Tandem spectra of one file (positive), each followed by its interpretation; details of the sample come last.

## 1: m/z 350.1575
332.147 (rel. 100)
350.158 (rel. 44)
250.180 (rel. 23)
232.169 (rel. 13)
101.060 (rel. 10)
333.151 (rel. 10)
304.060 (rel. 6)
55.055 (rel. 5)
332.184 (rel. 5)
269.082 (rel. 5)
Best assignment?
Tentative composition C16H25NNaO6+. Confidence 0.61. tR 3.3 min.
Fragment ions: 55.055 C4H7+; 101.060 C5H9O2+; 232.169 C15H22NO+; 332.147 C16H23NNaO5+; 350.158 precursor

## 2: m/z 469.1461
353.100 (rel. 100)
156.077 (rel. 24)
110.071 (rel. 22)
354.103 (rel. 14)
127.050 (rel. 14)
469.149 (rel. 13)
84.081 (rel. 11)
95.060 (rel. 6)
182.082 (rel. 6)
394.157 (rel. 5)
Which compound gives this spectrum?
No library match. Tentative formulas, best first: C24H26ClN4O2S+ (score 0.17, explains 95%). Small ions: 156.077 C6H10N3O2+, 127.050 C5H7N2O2+, 110.071 C5H8N3+, 95.060 C5H7N2+, 84.081 C5H10N+. Commonly read as 110.071 (histidine immonium), though other structures fit. tR 3.4 min.

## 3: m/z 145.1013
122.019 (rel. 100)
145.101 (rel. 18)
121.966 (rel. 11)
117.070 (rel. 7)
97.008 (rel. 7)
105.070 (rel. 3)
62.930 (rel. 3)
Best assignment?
The ion is C11H13+. May be an in-source fragment. Some main peaks are unassigned, so the spectrum may be mixed. tR 3.5 min.

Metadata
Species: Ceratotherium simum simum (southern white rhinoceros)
MS platform: Q Exactive
Study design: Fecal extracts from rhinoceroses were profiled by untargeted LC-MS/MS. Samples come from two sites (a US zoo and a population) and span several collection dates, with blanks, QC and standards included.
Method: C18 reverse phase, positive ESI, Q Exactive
Setting: zoo
Health: healthy
Material: feces
Sex: female
Extract: methanol-water (1:1)
Latitude and longitude as deposited: 32.88 N, 117.23 W
Data set: SD Zoo - Rhino fecal samples 2019
